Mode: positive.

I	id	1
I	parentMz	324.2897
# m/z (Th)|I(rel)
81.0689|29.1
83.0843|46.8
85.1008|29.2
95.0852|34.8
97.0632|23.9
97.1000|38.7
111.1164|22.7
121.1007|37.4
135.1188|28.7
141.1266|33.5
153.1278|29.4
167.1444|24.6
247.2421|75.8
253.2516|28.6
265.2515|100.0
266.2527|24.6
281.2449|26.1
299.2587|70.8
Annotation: Best ion formula, uncertain: C20H38NO2+. Confidence 0.89. RT 7.0 min.
Fragment ions: 81.0689 = C6H9+; 83.0843 = C6H11+; 85.1008 = C6H13+; 95.0852 = C7H11+; 97.1000 = C7H13+; 111.1164 = C8H15+; 121.1007 = C9H13+; 141.1266 = C9H17O+; 153.1278 = C10H17O+; 247.2421 = C18H31+ (C2H7NO2 lost); 253.2516 = C17H33O+ (C3H5NO lost); 265.2515 = C18H33O+ (C2H5NO lost)

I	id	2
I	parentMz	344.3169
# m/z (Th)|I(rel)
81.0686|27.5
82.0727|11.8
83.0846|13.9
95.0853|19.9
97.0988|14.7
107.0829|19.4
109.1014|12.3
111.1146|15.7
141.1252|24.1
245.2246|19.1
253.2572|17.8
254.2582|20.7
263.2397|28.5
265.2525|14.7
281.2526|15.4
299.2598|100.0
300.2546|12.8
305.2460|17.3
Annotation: Ion formula C20H42NO3+; adduct and structure open. This scan alone may not settle the call. RT 7.1 min.

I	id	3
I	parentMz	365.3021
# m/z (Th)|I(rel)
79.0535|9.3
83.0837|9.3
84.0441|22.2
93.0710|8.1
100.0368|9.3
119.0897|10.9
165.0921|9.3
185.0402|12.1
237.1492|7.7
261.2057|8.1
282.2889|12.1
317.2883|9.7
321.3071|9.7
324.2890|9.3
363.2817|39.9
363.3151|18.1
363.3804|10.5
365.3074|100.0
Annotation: By mass alone: 84.0441 C4H6NO+, 79.0535 C6H7+. Often a marker: 84.0441 (glutamate or glutamine fragment); isomers are possible. Formula: undetermined. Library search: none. RT 7.1 min.

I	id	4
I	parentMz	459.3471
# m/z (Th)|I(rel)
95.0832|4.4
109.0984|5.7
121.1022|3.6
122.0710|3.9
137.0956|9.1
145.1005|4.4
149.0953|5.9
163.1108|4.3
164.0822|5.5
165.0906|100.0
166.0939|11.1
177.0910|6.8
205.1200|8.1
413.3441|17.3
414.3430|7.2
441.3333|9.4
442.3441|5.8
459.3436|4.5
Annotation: Ion C29H47O4+, likely [M+H]+ of C29H46O4; structure open. Likely class: Prenol lipids. Confidence 0.79. RT 7.1 min.
Fragment ions: 137.0956 = C9H13O+; 145.1005 = C11H13+; 149.0953 = C10H13O+; 163.1108 = C11H15O+; 165.0906 = C10H13O2+; 177.0910 = C11H13O2+; 441.3333 = C29H45O3+ (H2O lost); 459.3436 = C29H47O4+ (precursor)

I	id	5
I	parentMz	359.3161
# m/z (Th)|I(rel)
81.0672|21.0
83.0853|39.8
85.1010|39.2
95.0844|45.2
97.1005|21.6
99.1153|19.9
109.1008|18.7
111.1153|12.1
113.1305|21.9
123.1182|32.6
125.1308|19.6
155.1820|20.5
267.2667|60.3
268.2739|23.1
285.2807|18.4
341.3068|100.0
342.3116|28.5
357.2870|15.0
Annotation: Ion formula C21H43O4+; adduct and structure open. RT 7.1 min.

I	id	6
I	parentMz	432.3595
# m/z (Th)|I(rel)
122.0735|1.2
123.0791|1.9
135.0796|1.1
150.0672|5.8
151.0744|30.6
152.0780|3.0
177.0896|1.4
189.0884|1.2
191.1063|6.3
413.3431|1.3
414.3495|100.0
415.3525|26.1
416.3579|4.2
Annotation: Tentative formulas, best first: C24H51NO3P+ 0.21. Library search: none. RT 7.2 min.

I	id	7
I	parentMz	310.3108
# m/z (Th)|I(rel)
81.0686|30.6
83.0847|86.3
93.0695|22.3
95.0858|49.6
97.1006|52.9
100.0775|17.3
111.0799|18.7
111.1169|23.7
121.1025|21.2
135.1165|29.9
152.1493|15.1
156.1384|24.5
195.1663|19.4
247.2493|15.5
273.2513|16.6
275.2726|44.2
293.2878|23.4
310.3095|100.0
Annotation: A weak lead: FA 20:1 amide, C20H39NO, [M+H]+. Confidence 0.56. RT 7.2 min.
Fragment ions: 81.0686 = C6H9+; 83.0847 = C6H11+; 93.0695 = C7H9+; 95.0858 = C7H11+; 97.1006 = C7H13+; 111.0799 = C7H11O+; 111.1169 = C8H15+; 135.1165 = C10H15+; 156.1384 = C9H18NO+; 275.2726 = C20H35+ (H2O + NH3 lost); 310.3095 = C20H40NO+ (precursor)

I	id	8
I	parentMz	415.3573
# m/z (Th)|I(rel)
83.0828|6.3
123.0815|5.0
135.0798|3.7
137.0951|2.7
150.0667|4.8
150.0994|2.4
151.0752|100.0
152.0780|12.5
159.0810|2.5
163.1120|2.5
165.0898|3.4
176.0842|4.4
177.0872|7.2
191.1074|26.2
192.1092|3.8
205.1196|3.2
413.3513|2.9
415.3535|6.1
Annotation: Best ion formula, uncertain: C28H47O2+. This scan alone may not settle the call. Confidence 0.81. RT 7.2 min.
Possible structures for C28H46O2 [M+H]+ (probability): 10% dehydro-gamma-tocopherol, Cc1c(O)cc2c(c1C)OC(C)(CCCC(C)CCCC(C)CCCC(C)C)C=C2; 6% CC(=CCCC1(C)CCc2cc(O)c(C)c(C)c2O1)CCCC(C)CCCC(C)C; 6% CC(C)=CCCC(C)CCCC(C)CCCC1(C)CCc2cc(O)c(C)c(C)c2O1; 4% CC(=CCCC(C)CCCC1(C)CCc2c(C)c(O)cc(C)c2O1)CCCC(C)C; 4% CC(=CCCC(C)CCCC1(C)CCc2cc(O)c(C)c(C)c2O1)CCCC(C)C; 70% something else
Fragment ions: 151.0752 = C9H11O2+

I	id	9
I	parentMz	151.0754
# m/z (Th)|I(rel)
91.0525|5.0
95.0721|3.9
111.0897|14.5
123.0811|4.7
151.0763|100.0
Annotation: Ion C9H11O2+, likely [M+H]+ of C9H10O2; structure open. RT 7.2 min.

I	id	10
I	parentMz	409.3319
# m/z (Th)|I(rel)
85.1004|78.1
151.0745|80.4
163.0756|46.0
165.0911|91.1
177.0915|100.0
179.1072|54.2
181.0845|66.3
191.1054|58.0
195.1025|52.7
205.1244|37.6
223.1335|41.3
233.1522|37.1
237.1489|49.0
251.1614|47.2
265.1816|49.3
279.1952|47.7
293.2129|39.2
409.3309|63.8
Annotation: By mass alone: 165.0911 C10H13O2+, 85.1004 C6H13+. Formula: undetermined. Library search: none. RT 7.2 min.

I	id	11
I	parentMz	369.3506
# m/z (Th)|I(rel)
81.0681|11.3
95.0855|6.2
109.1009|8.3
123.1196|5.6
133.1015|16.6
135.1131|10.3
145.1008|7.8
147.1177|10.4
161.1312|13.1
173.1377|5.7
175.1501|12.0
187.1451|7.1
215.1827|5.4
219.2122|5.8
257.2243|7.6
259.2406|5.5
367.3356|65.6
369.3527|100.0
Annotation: By mass alone: 145.1008 C11H13+, 109.1009 C8H13+, 95.0855 C7H11+. Tentative formulas, best first: C27H45+ 0.15. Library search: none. RT 7.3 min.

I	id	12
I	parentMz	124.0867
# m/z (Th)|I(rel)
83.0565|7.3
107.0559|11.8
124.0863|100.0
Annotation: Ion formula C6H10N3+; adduct and structure open. This scan alone may not settle the call. RT 7.3 min.

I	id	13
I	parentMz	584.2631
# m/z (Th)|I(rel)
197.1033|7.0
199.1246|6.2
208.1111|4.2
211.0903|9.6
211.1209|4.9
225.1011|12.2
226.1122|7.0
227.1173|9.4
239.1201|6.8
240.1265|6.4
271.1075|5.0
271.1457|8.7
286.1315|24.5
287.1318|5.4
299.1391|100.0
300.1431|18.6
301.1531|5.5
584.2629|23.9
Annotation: Best ion formula, uncertain: C30H39ClN5O5+. This scan alone may not settle the call. Confidence 0.76. RT 7.4 min.
Fragment ions: 197.1033 = C8H13N4O2+; 199.1246 = C12H20Cl+; 208.1111 = C15H14N+; 211.1209 = C8H20ClN2O2+; 225.1011 = C14H13N2O+; 227.1173 = C14H15N2O+; 271.1457 = C15H24ClO2+; 286.1315 = C13H21ClN3O2+; 301.1531 = C17H21N2O3+; 584.2629 = C30H39ClN5O5+ (precursor)

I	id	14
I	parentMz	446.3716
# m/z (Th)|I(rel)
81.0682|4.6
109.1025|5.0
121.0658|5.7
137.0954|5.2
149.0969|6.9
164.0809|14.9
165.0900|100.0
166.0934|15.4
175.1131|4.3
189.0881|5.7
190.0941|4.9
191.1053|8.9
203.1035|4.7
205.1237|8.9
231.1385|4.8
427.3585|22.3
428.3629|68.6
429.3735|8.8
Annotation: Best ion formula, uncertain: C29H49O3+. The selected precursor is its M+1 isotope peak. Confidence 0.84. RT 7.5 min.

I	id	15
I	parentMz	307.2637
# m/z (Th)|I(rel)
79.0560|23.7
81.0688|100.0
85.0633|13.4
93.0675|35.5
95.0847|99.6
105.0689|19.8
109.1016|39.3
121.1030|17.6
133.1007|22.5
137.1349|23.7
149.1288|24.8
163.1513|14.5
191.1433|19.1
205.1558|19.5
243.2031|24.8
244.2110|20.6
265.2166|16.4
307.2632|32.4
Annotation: Ion formula C20H35O2+; adduct and structure open. RT 7.5 min.

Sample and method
Species: Homo sapiens
Mass spectrometer: maXis
Sample: material: feces; clinical group: healthy; extract: methanol-water (1:1); method: reverse phase C18, ESI positive, maXis II
Title: twin study
Tags: fecal, NAFLD, twins
